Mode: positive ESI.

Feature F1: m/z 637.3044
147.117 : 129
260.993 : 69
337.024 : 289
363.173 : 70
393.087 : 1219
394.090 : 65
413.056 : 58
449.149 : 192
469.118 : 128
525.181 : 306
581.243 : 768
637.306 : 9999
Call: Precursor loses C4H8 to 581.243. Small ions: 147.117 C11H15+. Retention time: 9.5 min.

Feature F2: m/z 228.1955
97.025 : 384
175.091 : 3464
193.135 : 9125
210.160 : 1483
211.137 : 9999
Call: Best ion formula, uncertain: C13H26NO2+. A better scan would help confirm this. Some main peaks are unassigned, so the spectrum may be mixed. Retention time: 9.8 min.

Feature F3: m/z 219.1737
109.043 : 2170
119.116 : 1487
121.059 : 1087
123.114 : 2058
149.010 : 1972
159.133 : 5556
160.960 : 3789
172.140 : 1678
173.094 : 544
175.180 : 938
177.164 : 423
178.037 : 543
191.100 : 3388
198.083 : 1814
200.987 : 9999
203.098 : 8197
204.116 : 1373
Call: The ion is C15H23O+. A better scan would help confirm this. Some main peaks are unassigned, so the spectrum may be mixed. Retention time: 9.2 min.

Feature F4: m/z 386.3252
297.279 : 8476 <C19H37O2+>
322.931 : 355
329.302 : 307
330.324 : 939
368.309 : 890
369.261 : 847
386.326 : 9999 <C22H44NO4+ precursor>
Call: Best ion formula, uncertain: C22H44NO4+. Retention time: 9.8 min.

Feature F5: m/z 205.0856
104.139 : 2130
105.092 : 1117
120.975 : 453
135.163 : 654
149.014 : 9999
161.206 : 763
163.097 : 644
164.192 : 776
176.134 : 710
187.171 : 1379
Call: Best ion formula, uncertain: C12H13O3+. A better scan would help confirm this. Some main peaks are unassigned, so the spectrum may be mixed. Retention time: 10.1 min.

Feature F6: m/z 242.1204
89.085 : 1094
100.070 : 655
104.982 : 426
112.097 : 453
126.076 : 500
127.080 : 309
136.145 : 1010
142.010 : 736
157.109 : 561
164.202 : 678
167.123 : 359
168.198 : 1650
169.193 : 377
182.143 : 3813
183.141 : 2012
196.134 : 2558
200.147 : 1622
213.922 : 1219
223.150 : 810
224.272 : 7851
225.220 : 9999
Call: Best ion formula, uncertain: C12H20NO2S+. A better scan would help confirm this. Some main peaks are unassigned, so the spectrum may be mixed. Retention time: 9.5 min.

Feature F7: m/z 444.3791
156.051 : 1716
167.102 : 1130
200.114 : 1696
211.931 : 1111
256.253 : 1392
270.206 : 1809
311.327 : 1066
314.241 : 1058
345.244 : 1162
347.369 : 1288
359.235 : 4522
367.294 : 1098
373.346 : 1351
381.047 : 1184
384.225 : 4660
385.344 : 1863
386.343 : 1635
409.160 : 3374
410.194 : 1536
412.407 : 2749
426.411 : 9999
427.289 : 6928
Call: Reads as siloxane background ion. A better scan would help confirm this. Retention time: 9.7 min.

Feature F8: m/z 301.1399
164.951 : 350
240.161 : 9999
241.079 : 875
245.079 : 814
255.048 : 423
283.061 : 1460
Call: The ion is C16H22NaO4+. Another ion of the same compound would help confirm this. Retention time: 9.3 min.

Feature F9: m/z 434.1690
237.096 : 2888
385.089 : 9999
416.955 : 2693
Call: Best ion formula, uncertain: C22H26F2N3O2S+. A better scan would help confirm this. Some main peaks are unassigned, so the spectrum may be mixed. Retention time: 10.1 min.

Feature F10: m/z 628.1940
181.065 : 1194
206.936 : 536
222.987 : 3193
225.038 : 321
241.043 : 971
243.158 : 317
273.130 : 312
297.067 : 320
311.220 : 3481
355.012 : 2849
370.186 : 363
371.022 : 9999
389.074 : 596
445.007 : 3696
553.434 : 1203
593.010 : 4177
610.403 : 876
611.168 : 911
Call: Reads as siloxane background ion. A better scan would help confirm this. Retention time: 10.1 min.

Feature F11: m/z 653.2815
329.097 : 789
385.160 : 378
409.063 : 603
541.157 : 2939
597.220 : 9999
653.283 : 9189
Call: Precursor loses C4H8 to 597.220. Candidate ion formulas, none certain: C29H49O14S+ (92% of fragment height). Retention time: 9.6 min.

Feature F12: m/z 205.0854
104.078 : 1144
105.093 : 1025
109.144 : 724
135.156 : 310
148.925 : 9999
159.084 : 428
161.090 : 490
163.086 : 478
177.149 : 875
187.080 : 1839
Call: Best ion formula, uncertain: C12H13O3+. A better scan would help confirm this. Some main peaks are unassigned, so the spectrum may be mixed. Retention time: 9.3 min.

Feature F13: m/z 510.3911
104.107 : 9999 <C5H14NO+>
125.000 : 377
184.073 : 2208 <C5H15NO4P+>
510.392 : 7011 <C26H57NO6P+ precursor>
Call: Probably LPC O-18:0, C26H56NO6P, as [M+H]+. Retention time: 10.0 min.

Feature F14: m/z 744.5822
97.101 : 878 <C7H13+>
111.117 : 583 <C8H15+>
117.091 : 1216 <C6H13O2+>
131.070 : 513 <C6H11O3+>
133.086 : 9999 <C6H13O3+>
177.112 : 2939 <C8H17O4+>
221.138 : 391
561.410 : 339
Call: Tentatively CCCCCCCCCCCCCCCCOCCOCCOCCOCCOCCOCCOCCOCCOCCOCCOCCO or a related isomer (C38H78O12, [M+NH4]+). Likely class: Organooxygen compounds. Retention time: 9.9 min.
Candidates for C38H78O12 [M+NH4]+, with the chance of each: CCCCCCCCCCCCCCCCOCCOCCOCCOCCOCCOCCOCCOCCOCCOCCOCCO 0.62 | not listed 0.38

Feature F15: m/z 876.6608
97.101 : 834 <C7H13+>
111.117 : 521 <C8H15+>
117.091 : 1605 <C6H13O2+>
131.070 : 706 <C6H11O3+>
133.086 : 9999 <C6H13O3+>
175.097 : 533 <C8H15O4+>
177.112 : 3584 <C8H17O4+>
221.138 : 609 <C10H21O5+>
313.311 : 455 <C20H41O2+>
Call: Likely formula C44H90O15 ([M+NH4]+, ion C44H94NO15+). Likely class: Organooxygen compounds. Retention time: 9.4 min.
Candidates for C44H90O15 [M+NH4]+, with the chance of each: CCCCCCCCCCCCCCCCOCCOCCOCCOCCOCCOCCOCCOCCOCCOCCOCCOCCOCCOCCO 0.48 | not listed 0.52

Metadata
Source: Homo sapiens
Acquired on: LTQ Velos ETD
Study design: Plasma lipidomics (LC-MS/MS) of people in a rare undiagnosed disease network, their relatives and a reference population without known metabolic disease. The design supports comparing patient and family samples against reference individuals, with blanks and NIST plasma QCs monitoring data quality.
Clinical group: undiagnosed disease network participant (proband or relative)
Method: LC-MS/MS lipidomics positive mode
Material: blood plasma
Project: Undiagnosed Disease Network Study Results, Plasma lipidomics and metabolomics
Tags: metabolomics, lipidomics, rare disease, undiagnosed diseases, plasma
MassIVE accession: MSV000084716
